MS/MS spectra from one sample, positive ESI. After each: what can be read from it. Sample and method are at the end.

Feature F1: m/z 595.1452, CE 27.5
53.0395 (int. 1)
85.0292 (int. 1)
95.0496 (int. 1)
103.0548 (int. 32) (C8H7+)
131.0494 (int. 100) (C9H7O+)
137.0233 (int. 2)
153.0184 (int. 3)
165.0185 (int. 1)
167.0707 (int. 1)
229.0503 (int. 3)
257.0448 (int. 2)
285.0393 (int. 1)
293.1021 (int. 7) (C15H17O6+)
303.0502 (int. 61) (C15H11O7+)
Identity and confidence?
Tentatively O=C(C=Cc1ccccc1)OCC1OC(Oc2c(-c3ccc(O)c(O)c3)oc3cc(O)cc(O)c3c2=O)C(O)C(O)C1O or a related isomer (C30H26O13, [M+H]+). Class: Flavonoids. Estimated probability 0.68.
Possible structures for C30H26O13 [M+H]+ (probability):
O=C(C=Cc1ccccc1)OCC1OC(Oc2c(-c3ccc(O)c(O)c3)oc3cc(O)cc(O)c3c2=O)C(O)C(O)C1O (0.68)
other (0.32)

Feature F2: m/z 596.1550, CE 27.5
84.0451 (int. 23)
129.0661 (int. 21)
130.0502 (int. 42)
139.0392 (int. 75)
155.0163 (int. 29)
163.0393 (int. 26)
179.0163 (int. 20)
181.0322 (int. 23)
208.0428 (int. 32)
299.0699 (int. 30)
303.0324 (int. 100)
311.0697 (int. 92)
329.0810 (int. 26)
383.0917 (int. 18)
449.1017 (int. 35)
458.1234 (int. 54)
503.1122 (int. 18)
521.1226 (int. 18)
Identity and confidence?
Neutral losses: C2H5NO2 to 521.1226. Fragments with one fitting formula: 139.0392 C7H7O3+, 130.0502 C5H8NO3+, 129.0661 C5H9N2O2+, 84.0451 C4H6NO+. Possible markers: 84.0451 (glutamate or glutamine fragment). Candidate ion formulas, none certain: C25H30N3O12S+, score 0.32. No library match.

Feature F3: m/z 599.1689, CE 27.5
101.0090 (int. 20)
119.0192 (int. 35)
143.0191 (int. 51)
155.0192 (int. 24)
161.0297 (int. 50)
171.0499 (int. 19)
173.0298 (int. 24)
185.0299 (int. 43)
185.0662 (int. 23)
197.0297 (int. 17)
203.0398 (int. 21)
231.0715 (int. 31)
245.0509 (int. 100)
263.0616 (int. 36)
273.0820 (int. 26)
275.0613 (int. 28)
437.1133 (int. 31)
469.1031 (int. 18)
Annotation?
Candidate ion formulas, none certain: C21H35N4O12S2+, score 0.44. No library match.

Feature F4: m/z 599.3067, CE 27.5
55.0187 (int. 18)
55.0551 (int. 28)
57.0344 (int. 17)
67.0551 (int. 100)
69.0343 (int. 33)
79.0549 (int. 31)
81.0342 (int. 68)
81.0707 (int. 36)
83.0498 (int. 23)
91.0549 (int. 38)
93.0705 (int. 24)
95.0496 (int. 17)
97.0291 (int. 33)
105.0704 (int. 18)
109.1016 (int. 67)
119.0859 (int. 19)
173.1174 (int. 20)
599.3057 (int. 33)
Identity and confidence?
Fragments with one fitting formula: 173.1174 C9H17O3+, 119.0859 C9H11+, 109.1016 C8H13+, 105.0704 C8H9+, 97.0291 C5H5O2+, 95.0496 C6H7O+, 93.0705 C7H9+, 91.0549 C7H7+, 83.0498 C5H7O+, 81.0342 C5H5O+, 79.0549 C6H7+. Possible markers: 91.0549 (benzyl or tropylium). No confident formula. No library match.

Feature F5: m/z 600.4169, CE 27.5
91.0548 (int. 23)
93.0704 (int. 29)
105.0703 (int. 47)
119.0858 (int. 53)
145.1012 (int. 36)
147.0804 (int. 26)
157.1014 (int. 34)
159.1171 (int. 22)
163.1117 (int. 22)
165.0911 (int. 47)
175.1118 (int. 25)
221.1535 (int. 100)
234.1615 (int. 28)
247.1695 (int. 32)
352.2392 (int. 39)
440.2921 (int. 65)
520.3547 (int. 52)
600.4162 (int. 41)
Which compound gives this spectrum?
Fragments with one fitting formula: 159.1171 C12H15+, 157.1014 C12H13+, 145.1012 C11H13+, 119.0858 C9H11+, 105.0703 C8H9+, 93.0704 C7H9+, 91.0548 C7H7+. Possible markers: 91.0548 (benzyl or tropylium). Candidate ion formulas, none certain: C36H59NO4P+, score 0.12. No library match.

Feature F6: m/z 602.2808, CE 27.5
103.0547 (int. 3)
105.0704 (int. 5) (C8H9+)
107.0496 (int. 6) (C7H7O+)
123.0443 (int. 5) (C7H7O2+)
131.0494 (int. 7) (C9H7O+)
133.0650 (int. 5) (C9H9O+)
151.0755 (int. 3)
161.0598 (int. 6) (C10H9O2+)
163.0755 (int. 12) (C10H11O2+)
167.0705 (int. 100) (C9H11O3+)
179.0704 (int. 3)
181.0860 (int. 4)
193.0862 (int. 15) (C11H13O3+)
233.1173 (int. 3)
237.1118 (int. 4)
355.1543 (int. 13)
387.1805 (int. 14)
405.1911 (int. 34) (C22H29O7+)
What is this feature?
Tentatively COc1cc(CC(CO)C(COC2OC(CO)C(O)C(O)C2O)Cc2cc(OC)c(O)c(OC)c2)cc(OC)c1O or a related isomer (C28H40O13, [M+NH4]+). Class: Lignan glycosides. Estimated probability 0.51.
Possible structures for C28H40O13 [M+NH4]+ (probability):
COc1cc(CC(CO)C(COC2OC(CO)C(O)C(O)C2O)Cc2cc(OC)c(O)c(OC)c2)cc(OC)c1O (0.23)
COCC(Cc1cc(OC)c(O)c(OC)c1)C(COC1OC(CO)C(O)C(O)C1O)Cc1cc(O)c(O)c(OC)c1 (0.04)
COc1cc(CC(CO)C(CO)Cc2cc(OC)c(OC3OC(CO)C(O)C(O)C3O)c(OC)c2)cc(OC)c1O (0.03)
other (0.70)

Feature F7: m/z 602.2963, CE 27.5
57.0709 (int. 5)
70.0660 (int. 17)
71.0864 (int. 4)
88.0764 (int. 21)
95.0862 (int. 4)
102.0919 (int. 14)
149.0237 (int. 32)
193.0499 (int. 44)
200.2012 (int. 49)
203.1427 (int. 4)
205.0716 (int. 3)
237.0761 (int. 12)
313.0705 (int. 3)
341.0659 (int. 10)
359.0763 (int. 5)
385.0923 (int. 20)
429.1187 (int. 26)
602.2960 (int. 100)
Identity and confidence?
Candidate ion formulas, none certain: C32H44NO10+, score 0.65. Under C32H44NO10+: fragment formulas: 429.1187 C22H21O9+, 385.0923 C20H17O8+, 359.0763 C18H15O8+, 341.0659 C18H13O7+, 313.0705 C17H13O6+, 237.0761 C12H13O5+, 205.0716 C8H13O6+, 203.1427 C14H19O+, 200.2012 C12H26NO+, 193.0499 C10H9O4+, 149.0237 C8H5O3+, 95.0862 C7H11+, 71.0864 C5H11+, 57.0709 C4H9+. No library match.

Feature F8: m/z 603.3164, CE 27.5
55.0551 (int. 33) (C4H7+)
67.0551 (int. 43) (C5H7+)
79.0550 (int. 43) (C6H7+)
81.0342 (int. 69) (C5H5O+)
81.0706 (int. 44) (C6H9+)
83.0862 (int. 26) (C6H11+)
85.0291 (int. 27) (C4H5O2+)
91.0549 (int. 47) (C7H7+)
93.0705 (int. 29) (C7H9+)
95.0497 (int. 49) (C6H7O+)
105.0703 (int. 36) (C8H9+)
173.0600 (int. 29) (C11H9O2+)
189.0549 (int. 28) (C11H9O3+)
193.1224 (int. 29) (C12H17O2+)
211.1327 (int. 32) (C12H19O3+)
301.1431 (int. 96) (C18H21O4+)
585.3061 (int. 91) (C33H45O9+ (loss of H2O))
603.3168 (int. 100) (precursor)
What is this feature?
Ion formula probably C33H47O10+. Estimated probability 0.81.

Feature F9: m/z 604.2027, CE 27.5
108.0813 (int. 13) (C7H10N+)
124.0758 (int. 3)
134.0600 (int. 9) (C8H8NO+)
139.0389 (int. 7) (C7H7O3+)
140.0707 (int. 26) (C7H10NO2+)
148.0757 (int. 12) (C9H10NO+)
152.0708 (int. 26) (C8H10NO2+)
176.0698 (int. 4)
186.0919 (int. 4)
226.0868 (int. 3)
230.0812 (int. 7) (C13H12NO3+)
244.0968 (int. 4)
254.0813 (int. 9) (C15H12NO3+)
272.0918 (int. 25) (C15H14NO4+)
290.1022 (int. 100) (C15H16NO5+)
424.1378 (int. 4)
452.1552 (int. 24) (C21H26NO10+)
604.2027 (int. 98) (precursor)
Best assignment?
Ion formula probably C29H34NO13+. Estimated probability 0.84.

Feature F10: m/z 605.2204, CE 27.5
257.0797 (int. 1) (C13H14NaO4+)
393.1322 (int. 1) (C21H22NaO6+)
411.1429 (int. 1) (C21H24NaO7+)
427.1369 (int. 3) (C21H24NaO8+)
442.1631 (int. 1)
443.1685 (int. 4) (C22H28NaO8+)
605.2205 (int. 100) (precursor)
What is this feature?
Ion C28H38NaO13+, likely [M+Na]+ of C28H38O13; structure open. Estimated probability 0.97.
Possible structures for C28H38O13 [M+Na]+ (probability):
COc1cc(C2c3cc(OC)c(OC4OC(CO)C(O)C(O)C4O)c(OC)c3CC(CO)C2CO)cc(OC)c1O (0.17)
5,5'-Dimethoxylariciresinol 4-O-glucoside, COc1cc(CC2COC(c3cc(OC)c(OC4OC(CO)C(O)C(O)C4O)c(OC)c3)C2CO)cc(OC)c1O (0.05)
other (0.78)

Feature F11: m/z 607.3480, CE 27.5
55.0551 (int. 16) (C4H7+)
67.0551 (int. 55) (C5H7+)
69.0343 (int. 15) (C4H5O+)
69.0707 (int. 18) (C5H9+)
79.0549 (int. 40) (C6H7+)
81.0342 (int. 51) (C5H5O+)
81.0705 (int. 75) (C6H9+)
83.0499 (int. 14) (C5H7O+)
91.0549 (int. 30) (C7H7+)
93.0704 (int. 52) (C7H9+)
95.0860 (int. 23) (C7H11+)
107.0860 (int. 26) (C8H11+)
121.1013 (int. 13) (C9H13+)
149.1327 (int. 22) (C11H17+)
195.1380 (int. 17) (C12H19O2+)
339.1793 (int. 12)
395.2066 (int. 16) (C21H31O7+)
607.3487 (int. 100) (precursor)
What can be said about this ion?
Ion formula probably C33H51O10+. Estimated probability 0.78.

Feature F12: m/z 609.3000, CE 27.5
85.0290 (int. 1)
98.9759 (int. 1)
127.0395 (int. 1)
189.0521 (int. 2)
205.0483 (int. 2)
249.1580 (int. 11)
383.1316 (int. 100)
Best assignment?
Candidate ion formulas, none certain: C28H46N2NaO11+, score 0.10. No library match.

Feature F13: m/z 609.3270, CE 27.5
55.0551 (int. 22) (C4H7+)
67.0551 (int. 43) (C5H7+)
79.0549 (int. 43) (C6H7+)
81.0342 (int. 87) (C5H5O+)
81.0706 (int. 33) (C6H9+)
83.0499 (int. 22) (C5H7O+)
91.0548 (int. 36) (C7H7+)
93.0705 (int. 43) (C7H9+)
95.0497 (int. 19) (C6H7O+)
97.0290 (int. 17) (C5H5O2+)
105.0704 (int. 20) (C8H9+)
107.0860 (int. 27) (C8H11+)
119.0859 (int. 17) (C9H11+)
135.1170 (int. 25) (C10H15+)
193.1226 (int. 24) (C12H17O2+)
211.1329 (int. 42) (C12H19O3+)
465.2850 (int. 18) (C26H41O7+)
609.3271 (int. 100) (precursor)
What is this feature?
Ion formula probably C32H49O11+. Estimated probability 0.81.

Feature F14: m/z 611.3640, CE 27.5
69.0343 (int. 10) (C4H5O+)
69.0707 (int. 19) (C5H9+)
81.0706 (int. 29) (C6H9+)
85.0290 (int. 10) (C4H5O2+)
91.0548 (int. 13) (C7H7+)
93.0705 (int. 10) (C7H9+)
95.0861 (int. 23) (C7H11+)
107.0859 (int. 11) (C8H11+)
109.1015 (int. 9) (C8H13+)
119.0495 (int. 24) (C8H7O+)
121.1014 (int. 8) (C9H13+)
123.1170 (int. 12) (C9H15+)
127.0391 (int. 8) (C6H7O3+)
137.1326 (int. 9) (C10H17+)
147.0441 (int. 100) (C9H7O2+)
149.1324 (int. 9) (C11H17+)
303.0498 (int. 40)
309.2787 (int. 18) (C20H37O2+)
Annotation?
Ion formula probably C29H55O13+. Estimated probability 0.64.

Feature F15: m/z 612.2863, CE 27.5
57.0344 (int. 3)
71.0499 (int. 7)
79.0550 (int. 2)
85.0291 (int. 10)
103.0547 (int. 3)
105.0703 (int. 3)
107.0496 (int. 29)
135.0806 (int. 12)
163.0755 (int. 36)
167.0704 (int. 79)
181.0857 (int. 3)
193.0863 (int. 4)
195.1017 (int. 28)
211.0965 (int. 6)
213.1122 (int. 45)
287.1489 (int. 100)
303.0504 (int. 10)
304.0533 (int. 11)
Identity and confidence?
Candidate ion formulas, none certain: C26H46NO15+, score 0.88. Under C26H46NO15+: peaks explained: 303.0504 C15H11O7+, 287.1489 C14H23O6+, 213.1122 C11H17O4+, 211.0965 C11H15O4+, 195.1017 C11H15O3+, 167.0704 C9H11O3+, 163.0755 C10H11O2+, 135.0806 C9H11O+, 107.0496 C7H7O+, 85.0291 C4H5O2+, 71.0499 C4H7O+. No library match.

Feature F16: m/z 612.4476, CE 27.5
67.0551 (int. 58) (C5H7+)
79.0549 (int. 42) (C6H7+)
81.0342 (int. 78) (C5H5O+)
81.0706 (int. 59) (C6H9+)
91.0548 (int. 38) (C7H7+)
93.0706 (int. 55) (C7H9+)
95.0498 (int. 25) (C6H7O+)
95.0862 (int. 44) (C7H11+)
105.0706 (int. 22) (C8H9+)
107.0860 (int. 25) (C8H11+)
109.1018 (int. 22) (C8H13+)
119.0858 (int. 26) (C9H11+)
121.1013 (int. 24) (C9H13+)
131.0859 (int. 24) (C10H11+)
267.1592 (int. 100) (C15H23O4+)
335.2584 (int. 82) (C21H35O3+)
527.3732 (int. 58) (C33H51O5+ (loss of CH11NO3))
545.3861 (int. 30) (C33H53O6+ (loss of CH9NO2))
Annotation?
Ion C34H62NO8+, likely [M+NH4]+ of C34H58O8; structure open. Estimated probability 0.81.

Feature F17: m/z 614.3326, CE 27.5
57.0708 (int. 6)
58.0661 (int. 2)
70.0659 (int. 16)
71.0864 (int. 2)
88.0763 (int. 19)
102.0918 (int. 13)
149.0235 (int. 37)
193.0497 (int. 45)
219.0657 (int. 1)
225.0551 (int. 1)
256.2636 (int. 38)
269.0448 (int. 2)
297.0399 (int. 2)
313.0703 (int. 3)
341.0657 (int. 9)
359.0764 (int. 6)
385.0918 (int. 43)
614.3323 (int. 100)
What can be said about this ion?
Candidate ion formulas, none certain: C34H48NO9+, score 0.58. Under C34H48NO9+: assigned ions: 385.0918 C20H17O8+, 359.0764 C18H15O8+, 341.0657 C18H13O7+, 313.0703 C17H13O6+, 297.0399 C16H9O6+, 256.2636 C16H34NO+, 193.0497 C10H9O4+, 149.0235 C8H5O3+, 71.0864 C5H11+, 57.0708 C4H9+. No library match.

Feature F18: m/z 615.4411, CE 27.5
81.0706 (int. 21) (C6H9+)
91.0548 (int. 29) (C7H7+)
93.0704 (int. 38) (C7H9+)
95.0861 (int. 33) (C7H11+)
105.0703 (int. 39) (C8H9+)
107.0859 (int. 30) (C8H11+)
119.0859 (int. 50) (C9H11+)
121.1015 (int. 25) (C9H13+)
123.0806 (int. 30) (C8H11O+)
131.0858 (int. 22) (C10H11+)
133.1014 (int. 37) (C10H13+)
145.1012 (int. 30) (C11H13+)
151.0755 (int. 35) (C9H11O2+)
157.1012 (int. 23) (C12H13+)
165.0912 (int. 25) (C10H13O2+)
221.1535 (int. 63) (C14H21O2+)
583.4139 (int. 21) (C40H55O3+ (loss of CH4O))
615.4408 (int. 100) (precursor)
Annotation?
Ion formula probably C41H59O4+. Estimated probability 0.64.

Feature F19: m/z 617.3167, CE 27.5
55.0551 (int. 34) (C4H7+)
57.0344 (int. 29) (C3H5O+)
67.0551 (int. 100) (C5H7+)
69.0343 (int. 31) (C4H5O+)
79.0548 (int. 30) (C6H7+)
81.0342 (int. 48) (C5H5O+)
81.0705 (int. 41) (C6H9+)
83.0498 (int. 45) (C5H7O+)
91.0547 (int. 30) (C7H7+)
93.0706 (int. 23) (C7H9+)
97.0289 (int. 25) (C5H5O2+)
97.1015 (int. 22) (C7H13+)
109.1015 (int. 78) (C8H13+)
125.0962 (int. 23) (C8H13O+)
129.0546 (int. 42) (C6H9O3+)
173.1179 (int. 36) (C9H17O3+)
229.1432 (int. 41) (C12H21O4+)
599.3057 (int. 30) (C30H47O12+ (loss of H2O))
What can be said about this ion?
Ion formula probably C30H49O13+. Estimated probability 0.84.

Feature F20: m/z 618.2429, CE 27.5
57.0344 (int. 4)
69.0343 (int. 11) (C4H5O+)
70.0408 (int. 100)
85.0291 (int. 12) (C4H5O2+)
87.0447 (int. 4) (C4H7O2+)
97.0290 (int. 6) (C5H5O2+)
115.0393 (int. 3)
125.0154 (int. 10) (C7H6Cl+)
133.0495 (int. 2)
139.0309 (int. 2)
151.0310 (int. 10) (C9H8Cl+)
163.0308 (int. 2)
165.0468 (int. 4)
179.0623 (int. 4) (C11H12Cl+)
306.1367 (int. 8) (C16H21ClN3O+)
324.1473 (int. 71) (C16H23ClN3O2+)
486.2002 (int. 41) (C22H33ClN3O7+)
618.2409 (int. 8) (precursor)
Identity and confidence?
Ion formula probably C27H41ClN3O11+. Estimated probability 0.51.
Possible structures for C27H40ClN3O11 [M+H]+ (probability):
CC(C)(COC1OC(COC2OC(CO)C(O)C2O)C(O)C(O)C1O)C(O)(CCc1ccc(Cl)cc1)Cn1cncn1 (0.35)
other (0.65)

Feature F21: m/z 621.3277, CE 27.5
55.0552 (int. 17) (C4H7+)
67.0551 (int. 28) (C5H7+)
79.0550 (int. 32) (C6H7+)
81.0342 (int. 100) (C5H5O+)
81.0706 (int. 35) (C6H9+)
83.0499 (int. 17) (C5H7O+)
83.0862 (int. 18) (C6H11+)
85.0291 (int. 20) (C4H5O2+)
91.0549 (int. 40) (C7H7+)
93.0705 (int. 23) (C7H9+)
95.0498 (int. 34) (C6H7O+)
105.0704 (int. 28) (C8H9+)
109.0289 (int. 21) (C6H5O2+)
119.0860 (int. 22) (C9H11+)
147.1169 (int. 19) (C11H15+)
193.1226 (int. 33) (C12H17O2+)
211.1329 (int. 39) (C12H19O3+)
621.3282 (int. 71) (precursor)
Identity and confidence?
Ion formula probably C33H49O11+. Estimated probability 0.77.

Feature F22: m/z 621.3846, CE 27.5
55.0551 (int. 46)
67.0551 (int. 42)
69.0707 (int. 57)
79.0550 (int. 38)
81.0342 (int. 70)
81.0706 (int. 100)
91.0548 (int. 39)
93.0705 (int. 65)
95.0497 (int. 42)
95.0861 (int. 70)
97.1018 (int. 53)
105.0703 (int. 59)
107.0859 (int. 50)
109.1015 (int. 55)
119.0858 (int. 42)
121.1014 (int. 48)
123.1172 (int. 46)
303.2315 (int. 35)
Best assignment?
Candidate ion formulas, none certain: C31H57O12+, score 0.62. The first would be C31H56O12 as [M+H]+. Under C31H57O12+: assigned ions: 303.2315 C20H31O2+, 123.1172 C9H15+, 121.1014 C9H13+, 119.0858 C9H11+, 109.1015 C8H13+, 107.0859 C8H11+, 105.0703 C8H9+, 97.1018 C7H13+, 95.0861 C7H11+, 95.0497 C6H7O+, 93.0705 C7H9+, 91.0548 C7H7+, 81.0706 C6H9+, 81.0342 C5H5O+, 79.0550 C6H7+, 69.0707 C5H9+, 67.0551 C5H7+, 55.0551 C4H7+. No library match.

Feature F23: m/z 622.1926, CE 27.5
123.0442 (int. 13) (C7H7O2+)
135.0442 (int. 8) (C8H7O2+)
139.0391 (int. 100) (C7H7O3+)
163.0389 (int. 9) (C9H7O3+)
179.0343 (int. 8) (C9H7O4+)
189.0552 (int. 6) (C11H9O3+)
245.0441 (int. 9) (C13H9O5+)
255.0649 (int. 5) (C15H11O4+)
257.0450 (int. 5) (C14H9O5+)
259.0601 (int. 5) (C14H11O5+)
271.0602 (int. 4) (C15H11O5+)
283.0600 (int. 21) (C16H11O5+)
287.0551 (int. 16) (C15H11O6+)
299.0550 (int. 11) (C16H11O6+)
301.0705 (int. 17) (C16H13O6+)
421.0915 (int. 13) (C23H17O8+)
439.1029 (int. 24) (C23H19O9+)
591.1508 (int. 11) (C31H27O12+ (loss of CH5N))
What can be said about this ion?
Ion C32H32NO12+, likely [M+NH4]+ of C32H28O12; structure open. Class: Flavonoids. Estimated probability 0.85.

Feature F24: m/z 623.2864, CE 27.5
405.2125 (int. 2) (C20H29N4O5+)
417.2167 (int. 2) (C26H29N2O3+)
419.2295 (int. 3) (C21H31N4O5+)
431.1776 (int. 2) (C29H23N2O2+)
433.2023 (int. 6)
445.1981 (int. 4)
446.2111 (int. 3)
447.2202 (int. 4)
458.2088 (int. 5) (C27H28N3O4+)
459.2169 (int. 5) (C29H31O5+)
460.2267 (int. 4)
463.2147 (int. 3) (C29H27N4O2+)
518.2313 (int. 5) (C29H32N3O6+)
533.2554 (int. 8) (C33H33N4O3+ (loss of C3H6O3))
545.2562 (int. 3) (C34H33N4O3+ (loss of C2H6O3))
563.2654 (int. 7) (C34H35N4O4+ (loss of C2H4O2))
605.2761 (int. 11) (C36H37N4O5+ (loss of H2O))
623.2866 (int. 100) (precursor)
Identity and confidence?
Ion formula probably C36H39N4O6+. Estimated probability 0.63.

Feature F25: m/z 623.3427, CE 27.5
55.0551 (int. 18) (C4H7+)
67.0551 (int. 40) (C5H7+)
79.0550 (int. 32) (C6H7+)
81.0342 (int. 74) (C5H5O+)
81.0706 (int. 53) (C6H9+)
83.0499 (int. 18) (C5H7O+)
83.0862 (int. 18) (C6H11+)
91.0548 (int. 28) (C7H7+)
93.0705 (int. 41) (C7H9+)
95.0497 (int. 21) (C6H7O+)
105.0703 (int. 19) (C8H9+)
107.0859 (int. 19) (C8H11+)
109.0288 (int. 15) (C6H5O2+)
193.1223 (int. 22) (C12H17O2+)
211.1328 (int. 38) (C12H19O3+)
461.2896 (int. 18) (C27H41O6+)
479.3013 (int. 15) (C27H43O7+)
623.3427 (int. 100) (precursor)
Annotation?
Ion formula probably C33H51O11+. Estimated probability 0.56.

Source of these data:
Species named by the depositors: Camellia sinensis
Mass spectrometer: Q Exactive
Title: Reference metabolome of Camellia sinensis, several tissues, redundant spectra removed
